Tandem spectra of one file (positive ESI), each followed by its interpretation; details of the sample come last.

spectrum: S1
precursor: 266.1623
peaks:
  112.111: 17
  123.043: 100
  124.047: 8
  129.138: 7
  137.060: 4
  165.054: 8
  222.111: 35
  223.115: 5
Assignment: Low-mass fragments fit 129.138 C7H17N2+, 112.111 C7H14N+. Retention 90 s.

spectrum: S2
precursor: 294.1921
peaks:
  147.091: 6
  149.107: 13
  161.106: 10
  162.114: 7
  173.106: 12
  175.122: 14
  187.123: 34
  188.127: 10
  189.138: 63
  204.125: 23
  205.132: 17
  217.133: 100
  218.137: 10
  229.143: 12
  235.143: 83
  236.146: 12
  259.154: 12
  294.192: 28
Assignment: Likely formula C14H23N5O2 ([M+H]+, ion C14H24N5O2+). A better scan would help confirm this. (p = 0.81). Retention 110 s.
Assigned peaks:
294.192: precursor
259.154: C14H19N4O+ (H2O + NH3 lost)
235.143: C13H19N2O2+ (CH5N3 lost)
229.143: C13H17N4+ (CH7NO2 lost)
217.133: C13H17N2O+ (CH7N3O lost)
205.132: C12H17N2O+ (C2H7N3O lost)
189.138: C12H17N2+
187.123: C12H15N2+
175.122: C11H15N2+
173.106: C11H13N2+
161.106: C10H13N2+

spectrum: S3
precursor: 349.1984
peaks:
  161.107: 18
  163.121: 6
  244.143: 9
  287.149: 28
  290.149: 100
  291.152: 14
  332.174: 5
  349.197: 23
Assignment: Unknown. Retention 102 s.

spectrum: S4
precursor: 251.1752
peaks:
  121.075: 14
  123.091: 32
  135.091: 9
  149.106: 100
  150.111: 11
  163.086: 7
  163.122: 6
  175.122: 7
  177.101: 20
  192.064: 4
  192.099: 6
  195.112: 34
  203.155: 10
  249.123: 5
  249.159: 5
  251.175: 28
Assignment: Likely formula C14H22N2O2 ([M+H]+, ion C14H23N2O2+). (p = 0.86). Retention 101 s.
Structure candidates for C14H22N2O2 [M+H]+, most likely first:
0.13 4-[6-(dimethylamino)-3-pyridinyl]-2,2-dimethyloxan-4-ol, CN(C)c1ccc(C2(O)CCOC(C)(C)C2)cn1
0.87 none of these
Assigned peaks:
251.175: precursor
203.155: C13H19N2+ (CH4O2 lost)
195.112: C10H15N2O2+ (C4H8 lost)
177.101: C10H13N2O+ (C4H10O lost)
175.122: C11H15N2+ (C3H8O2 lost)
163.122: C10H15N2+ (C4H8O2 lost)
163.086: C9H11N2O+ (C5H12O lost)
123.091: C7H11N2+
121.075: C7H9N2+

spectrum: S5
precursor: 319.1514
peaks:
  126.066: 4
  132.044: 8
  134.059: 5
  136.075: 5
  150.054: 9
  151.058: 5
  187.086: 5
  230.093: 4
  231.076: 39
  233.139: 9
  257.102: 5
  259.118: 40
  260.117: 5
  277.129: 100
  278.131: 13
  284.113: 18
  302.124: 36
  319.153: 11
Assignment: Ion formula probably C14H19N6O3+. A better scan would help confirm this. (p = 0.70). Retention 116 s.
Assigned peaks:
319.153: precursor
302.124: C14H16N5O3+ (NH3 lost)
284.113: C14H14N5O2+ (H2O + NH3 lost)
277.129: C13H17N4O3+ (CH2N2 lost)
259.118: C13H15N4O2+ (CH4N2O lost)
257.102: C13H13N4O2+ (CH6N2O lost)
233.139: C12H17N4O+ (C2H2N2O2 lost)
231.076: C12H11N2O3+ (C2H8N4 lost)
230.093: C12H12N3O2+ (C2H7N3O lost)
187.086: C11H11N2O+
150.054: C8H8NO2+
136.075: C8H10NO+
134.059: C8H8NO+
132.044: C8H6NO+
126.066: C5H8N3O+

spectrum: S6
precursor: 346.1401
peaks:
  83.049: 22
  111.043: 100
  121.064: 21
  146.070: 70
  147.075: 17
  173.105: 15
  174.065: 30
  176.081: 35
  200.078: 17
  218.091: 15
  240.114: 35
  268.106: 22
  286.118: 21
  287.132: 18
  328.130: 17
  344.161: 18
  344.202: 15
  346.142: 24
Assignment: Likely formula C17H19N3O5 ([M+H]+, ion C17H20N3O5+). (p = 0.83). Retention 72 s.
Assigned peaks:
346.142: precursor
328.130: C17H18N3O4+ (H2O lost)
286.118: C15H16N3O3+ (C2H4O2 lost)
268.106: C15H14N3O2+ (C2H6O3 lost)
218.091: C11H12N3O2+
176.081: C9H10N3O+
174.065: C9H8N3O+
173.105: C11H13N2+
146.070: C8H8N3+
121.064: C8H9O+
111.043: C6H7O2+
83.049: C5H7O+

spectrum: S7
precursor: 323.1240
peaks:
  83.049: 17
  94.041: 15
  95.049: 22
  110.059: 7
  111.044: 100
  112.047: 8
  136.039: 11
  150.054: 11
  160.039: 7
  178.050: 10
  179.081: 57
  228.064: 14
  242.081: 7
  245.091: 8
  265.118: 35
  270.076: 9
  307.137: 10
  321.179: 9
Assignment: Ion formula probably C15H19N2O6+. (p = 0.60). Retention 108 s.
Assigned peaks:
270.076: C15H12NO4+ (2 H2O + NH3 lost)
265.118: C13H17N2O4+ (C2H2O2 lost)
245.091: C13H13N2O3+ (C2H6O3 lost)
242.081: C14H12NO3+ (CH7NO3 lost)
228.064: C13H10NO3+ (C2H9NO3 lost)
179.081: C9H11N2O2+
178.050: C9H8NO3+
160.039: C9H6NO2+
150.054: C8H8NO2+
136.039: C7H6NO2+
111.044: C6H7O2+
110.059: C6H8NO+
95.049: C6H7O+
83.049: C5H7O+

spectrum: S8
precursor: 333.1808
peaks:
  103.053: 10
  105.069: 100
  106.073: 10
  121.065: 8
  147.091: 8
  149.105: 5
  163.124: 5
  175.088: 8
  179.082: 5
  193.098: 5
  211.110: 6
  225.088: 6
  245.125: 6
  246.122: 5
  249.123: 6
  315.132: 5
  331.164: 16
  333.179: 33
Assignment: Ion formula probably C18H25N2O4+. A better scan would help confirm this. (p = 0.62). Retention 78 s.
Assigned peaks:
333.179: precursor
249.123: C13H17N2O3+ (C5H8O lost)
245.125: C14H17N2O2+ (C4H8O2 lost)
225.088: C15H13O2+
211.110: C15H15O+
193.098: C10H13N2O2+
179.082: C9H11N2O2+
121.065: C8H9O+
105.069: C8H9+
103.053: C8H7+

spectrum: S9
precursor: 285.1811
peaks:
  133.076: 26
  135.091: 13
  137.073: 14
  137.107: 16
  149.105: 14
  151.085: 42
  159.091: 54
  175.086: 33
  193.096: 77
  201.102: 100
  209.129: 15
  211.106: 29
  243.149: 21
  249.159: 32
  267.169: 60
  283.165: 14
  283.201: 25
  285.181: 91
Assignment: Ion formula probably C14H25N2O4+. (p = 0.70). Retention 71 s.
Assigned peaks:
285.181: precursor
267.169: C14H23N2O3+ (H2O lost)
249.159: C14H21N2O2+ (2 H2O lost)
211.106: C10H15N2O3+ (C4H10O lost)
209.129: C11H17N2O2+ (C3H8O2 lost)
201.102: C12H13N2O+ (C2H12O3 lost)
151.085: C8H11N2O+
137.107: C8H13N2+
133.076: C8H9N2+

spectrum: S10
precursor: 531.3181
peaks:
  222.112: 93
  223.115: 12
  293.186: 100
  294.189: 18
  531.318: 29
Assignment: [M+H]+ of C28H42N4O6, probably Kukoamine A, O=C(CCc1ccc(O)c(O)c1)NCCCNCCCCNCCCNC(=O)CCc1ccc(O)c(O)c1. (p = 0.80). Retention 92 s.
Structure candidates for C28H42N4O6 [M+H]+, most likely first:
0.80 Kukoamine A, O=C(CCc1ccc(O)c(O)c1)NCCCNCCCCNCCCNC(=O)CCc1ccc(O)c(O)c1
0.14 Kukoamine B, NCCCN(CCCCNCCCNC(=O)CCc1ccc(O)c(O)c1)C(=O)CCc1ccc(O)c(O)c1
0.06 none of these
Assigned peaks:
531.318: precursor
222.112: C12H16NO3+

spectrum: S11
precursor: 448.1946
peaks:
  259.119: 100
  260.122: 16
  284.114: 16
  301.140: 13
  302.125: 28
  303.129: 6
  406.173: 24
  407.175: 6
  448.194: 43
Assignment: Tentatively NC1=NC2NCC(CNc3ccc(C(=O)NC(CCC(=O)O)C(=O)O)cc3)NC2C(=O)N1 (C19H25N7O6, [M+H]+). Class: Carboxylic acids and derivatives. (p = 0.58). Retention 112 s.
Structure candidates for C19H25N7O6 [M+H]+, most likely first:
0.58 NC1=NC2NCC(CNc3ccc(C(=O)NC(CCC(=O)O)C(=O)O)cc3)NC2C(=O)N1
0.42 none of these
Assigned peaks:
448.194: precursor
406.173: C18H24N5O6+ (CH2N2 lost)
302.125: C14H16N5O3+

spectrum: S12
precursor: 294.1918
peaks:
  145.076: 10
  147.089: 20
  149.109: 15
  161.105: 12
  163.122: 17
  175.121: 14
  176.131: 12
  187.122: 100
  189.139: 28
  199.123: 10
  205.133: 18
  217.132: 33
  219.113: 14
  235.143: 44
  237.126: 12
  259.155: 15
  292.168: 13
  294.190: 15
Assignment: Likely formula C14H23N5O2 ([M+H]+, ion C14H24N5O2+). A better scan would help confirm this. (p = 0.78). Retention 98 s.
Assigned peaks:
294.190: precursor
259.155: C14H19N4O+ (H2O + NH3 lost)
235.143: C13H19N2O2+ (CH5N3 lost)
219.113: C12H15N2O2+ (C2H9N3 lost)
217.132: C13H17N2O+ (CH7N3O lost)
205.133: C12H17N2O+ (C2H7N3O lost)
199.123: C13H15N2+ (CH9N3O2 lost)
189.139: C12H17N2+
187.122: C12H15N2+
175.121: C11H15N2+
163.122: C10H15N2+
161.105: C10H13N2+
145.076: C9H9N2+

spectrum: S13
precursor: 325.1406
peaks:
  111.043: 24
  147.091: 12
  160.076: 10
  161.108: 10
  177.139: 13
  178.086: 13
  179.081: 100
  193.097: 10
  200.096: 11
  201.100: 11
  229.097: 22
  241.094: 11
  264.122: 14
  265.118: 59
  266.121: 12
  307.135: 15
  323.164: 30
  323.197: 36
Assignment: Likely formula C15H20N2O6 ([M+H]+, ion C15H21N2O6+). A better scan would help confirm this. (p = 0.81). Retention 105 s.
Assigned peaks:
265.118: C13H17N2O4+ (C2H4O2 lost)
264.122: C14H18NO4+ (CH3NO2 lost)
241.094: C14H13N2O2+ (CH8O4 lost)
229.097: C13H13N2O2+ (C2H8O4 lost)
201.100: C12H13N2O+
193.097: C10H13N2O2+
179.081: C9H11N2O2+
178.086: C10H12NO2+
177.139: C11H17N2+
161.108: C10H13N2+
160.076: C10H10NO+
111.043: C6H7O2+

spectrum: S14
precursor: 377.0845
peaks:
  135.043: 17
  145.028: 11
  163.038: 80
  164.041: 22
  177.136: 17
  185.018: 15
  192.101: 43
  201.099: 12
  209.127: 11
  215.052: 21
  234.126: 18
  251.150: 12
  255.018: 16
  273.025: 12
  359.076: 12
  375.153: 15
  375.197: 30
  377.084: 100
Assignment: [M+Na]+ of C16H18O9; a weak lead is Chlorogenic Acid, O=C(C=Cc1ccc(O)c(O)c1)OC1CC(O)(C(=O)O)CC(O)C1O or something close to it. Retention 125 s.

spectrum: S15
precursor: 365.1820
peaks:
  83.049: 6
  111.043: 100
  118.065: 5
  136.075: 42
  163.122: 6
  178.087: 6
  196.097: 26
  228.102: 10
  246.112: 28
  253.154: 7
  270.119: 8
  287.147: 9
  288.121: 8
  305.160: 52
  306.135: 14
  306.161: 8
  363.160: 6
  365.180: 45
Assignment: Ion formula probably C17H25N4O5+. (p = 0.56). Retention 77 s.
Assigned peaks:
365.180: precursor
306.135: C16H20NO5+ (CH5N3 lost)
305.160: C15H21N4O3+ (C2H4O2 lost)
288.121: C16H18NO4+ (CH7N3O lost)
253.154: C13H21N2O3+
246.112: C14H16NO3+
228.102: C14H14NO2+
196.097: C10H14NO3+
163.122: C10H15N2+
136.075: C8H10NO+
118.065: C8H8N+
111.043: C6H7O2+
83.049: C5H7O+

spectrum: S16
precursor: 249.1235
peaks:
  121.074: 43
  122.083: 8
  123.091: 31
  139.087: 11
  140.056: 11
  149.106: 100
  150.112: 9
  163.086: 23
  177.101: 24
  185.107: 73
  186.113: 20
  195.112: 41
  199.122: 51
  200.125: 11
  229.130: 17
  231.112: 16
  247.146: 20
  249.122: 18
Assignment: Ion formula probably C13H17N2O3+. (p = 0.63). Retention 99 s.
Assigned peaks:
249.122: precursor
231.112: C13H15N2O2+ (H2O lost)
195.112: C10H15N2O2+ (C3H2O lost)
185.107: C12H13N2+ (CH2O2 + H2O lost)
177.101: C10H13N2O+ (C3H4O2 lost)
163.086: C9H11N2O+ (C4H6O2 lost)
139.087: C7H11N2O+
123.091: C7H11N2+
121.074: C7H9N2+

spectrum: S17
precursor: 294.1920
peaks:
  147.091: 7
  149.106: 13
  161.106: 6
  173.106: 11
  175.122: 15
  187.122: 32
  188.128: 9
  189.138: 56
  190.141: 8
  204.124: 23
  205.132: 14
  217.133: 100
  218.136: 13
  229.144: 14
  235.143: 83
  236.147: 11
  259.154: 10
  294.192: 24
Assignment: Likely formula C14H23N5O2 ([M+H]+, ion C14H24N5O2+). A better scan would help confirm this. (p = 0.82). Retention 108 s.
Assigned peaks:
294.192: precursor
259.154: C14H19N4O+ (H2O + NH3 lost)
235.143: C13H19N2O2+ (CH5N3 lost)
229.144: C13H17N4+ (CH7NO2 lost)
217.133: C13H17N2O+ (CH7N3O lost)
205.132: C12H17N2O+ (C2H7N3O lost)
204.124: C10H14N5+ (C4H10O2 lost)
189.138: C12H17N2+
187.122: C12H15N2+
175.122: C11H15N2+
173.106: C11H13N2+
161.106: C10H13N2+

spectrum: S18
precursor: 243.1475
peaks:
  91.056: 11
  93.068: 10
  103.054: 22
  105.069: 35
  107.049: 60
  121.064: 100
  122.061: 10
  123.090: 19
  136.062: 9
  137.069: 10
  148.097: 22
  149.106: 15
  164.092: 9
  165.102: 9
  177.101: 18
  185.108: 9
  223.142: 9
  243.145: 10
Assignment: Ion formula probably C15H19N2O+. (p = 0.51). Retention 83 s.
Assigned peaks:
243.145: precursor
185.108: C12H13N2+ (C3H6O lost)
177.101: C10H13N2O+ (C5H6 lost)
165.102: C9H13N2O+ (C6H6 lost)
137.069: C7H9N2O+
123.090: C7H11N2+
121.064: C8H9O+
107.049: C7H7O+
105.069: C8H9+
103.054: C8H7+
93.068: C7H9+

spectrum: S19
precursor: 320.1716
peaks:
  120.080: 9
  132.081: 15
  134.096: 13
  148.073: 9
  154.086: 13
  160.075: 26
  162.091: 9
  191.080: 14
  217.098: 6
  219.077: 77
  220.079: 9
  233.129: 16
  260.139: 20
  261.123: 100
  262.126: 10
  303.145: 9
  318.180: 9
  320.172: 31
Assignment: Likely formula C15H21N5O3 ([M+H]+, ion C15H22N5O3+). (p = 0.81). Retention 121 s.
Structure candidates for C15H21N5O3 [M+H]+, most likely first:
0.37 N=C(N)NCCCC1NC(=O)C(Cc2ccc(O)cc2)NC1=O
0.63 none of these
Assigned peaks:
320.172: precursor
303.145: C15H19N4O3+ (NH3 lost)
261.123: C14H17N2O3+ (CH5N3 lost)
260.139: C14H18N3O2+ (CH4N2O lost)
233.129: C13H17N2O2+ (C2H5N3O lost)
219.077: C11H11N2O3+
217.098: C12H13N2O2+
191.080: C10H11N2O2+
162.091: C10H12NO+
160.075: C10H10NO+
154.086: C8H12NO2+
134.096: C9H12N+
132.081: C9H10N+
120.080: C8H10N+

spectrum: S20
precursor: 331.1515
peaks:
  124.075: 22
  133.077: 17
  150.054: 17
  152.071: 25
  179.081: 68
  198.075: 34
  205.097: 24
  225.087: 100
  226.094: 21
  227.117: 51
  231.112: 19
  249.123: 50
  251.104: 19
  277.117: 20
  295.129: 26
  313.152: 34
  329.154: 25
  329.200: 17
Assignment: Reads as calcium adduct ion (CaC11H28N2O5Na+). (p = 0.52). Retention 98 s.

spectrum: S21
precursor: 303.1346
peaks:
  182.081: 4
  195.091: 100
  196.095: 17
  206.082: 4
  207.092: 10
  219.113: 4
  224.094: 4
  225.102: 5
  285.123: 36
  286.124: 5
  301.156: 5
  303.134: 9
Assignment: Tentatively Aspergillspin B, OCC(O)C(O)CC(O)c1nccc2c1[nH]c1ccccc12 (C16H18N2O4, [M+H]+). Class: Harmala alkaloids. (p = 0.61). Retention 131 s.
Structure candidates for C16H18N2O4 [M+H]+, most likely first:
0.61 Aspergillspin B, OCC(O)C(O)CC(O)c1nccc2c1[nH]c1ccccc12
0.39 none of these
Assigned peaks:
303.134: precursor
285.123: C16H17N2O3+ (H2O lost)
225.102: C14H13N2O+ (C2H6O3 lost)
219.113: C12H15N2O2+ (C4H4O2 lost)
207.092: C14H11N2+ (C2H8O4 lost)
195.091: C13H11N2+
182.081: C9H12NO3+

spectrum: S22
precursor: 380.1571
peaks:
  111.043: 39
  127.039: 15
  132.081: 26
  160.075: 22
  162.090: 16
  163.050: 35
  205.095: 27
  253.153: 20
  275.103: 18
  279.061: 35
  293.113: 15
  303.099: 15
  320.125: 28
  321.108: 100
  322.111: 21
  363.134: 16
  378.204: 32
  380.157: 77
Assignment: Likely formula C16H21N5O6 ([M+H]+, ion C16H22N5O6+). (p = 0.77). Retention 74 s.
Assigned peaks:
380.157: precursor
321.108: C15H17N2O6+ (CH5N3 lost)
320.125: C15H18N3O5+ (CH4N2O lost)
303.099: C15H15N2O5+ (CH7N3O lost)
293.113: C14H17N2O5+ (C2H5N3O lost)
279.061: C12H11N2O6+
275.103: C14H15N2O4+
253.153: C13H21N2O3+
163.050: C8H7N2O2+
162.090: C10H12NO+
160.075: C10H10NO+
132.081: C9H10N+
127.039: C6H7O3+
111.043: C6H7O2+

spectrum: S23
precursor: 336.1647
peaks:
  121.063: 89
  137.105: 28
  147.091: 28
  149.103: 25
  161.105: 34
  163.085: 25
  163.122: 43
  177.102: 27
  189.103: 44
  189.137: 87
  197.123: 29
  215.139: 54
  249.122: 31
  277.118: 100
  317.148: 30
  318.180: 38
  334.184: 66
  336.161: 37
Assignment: No annotation. Retention 119 s.

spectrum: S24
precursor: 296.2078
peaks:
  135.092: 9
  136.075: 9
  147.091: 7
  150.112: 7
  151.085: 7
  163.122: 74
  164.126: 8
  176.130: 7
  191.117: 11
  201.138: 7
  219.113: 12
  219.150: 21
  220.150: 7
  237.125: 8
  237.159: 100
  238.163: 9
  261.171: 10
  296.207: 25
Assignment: Neutral losses: H2O + NH3 to 261.171. Low-mass fragments fit 150.112 C6H16NO3+. Retention 81 s.

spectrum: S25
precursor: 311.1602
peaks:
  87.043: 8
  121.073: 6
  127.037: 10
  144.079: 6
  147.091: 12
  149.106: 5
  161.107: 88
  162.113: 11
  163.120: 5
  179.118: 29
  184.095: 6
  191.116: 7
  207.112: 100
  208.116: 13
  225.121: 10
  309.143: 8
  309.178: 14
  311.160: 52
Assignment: Neutral losses: C5H8O4 to 179.118. Formula candidates: C15H23N2O5+ (92% of fragment height). Top candidate: [M+H]+ of C15H22N2O5. Assuming C15H23N2O5+: main product ions: 225.121 C11H17N2O3+, 207.112 C11H15N2O2+, 191.116 C11H15N2O+, 184.095 C9H14NO3+, 179.118 C10H15N2O+, 162.113 C7H16NO3+, 161.107 C10H13N2+, 144.079 C10H10N+, 127.037 C6H7O3+, 87.043 C4H7O2+. Retention 114 s.

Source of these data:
Source: Solanum tuberosum
Instrument: maXis
Preparation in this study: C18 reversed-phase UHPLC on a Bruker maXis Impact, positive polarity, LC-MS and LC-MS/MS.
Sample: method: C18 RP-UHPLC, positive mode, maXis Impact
Project: Food potato 2018
Tags: Food, potato
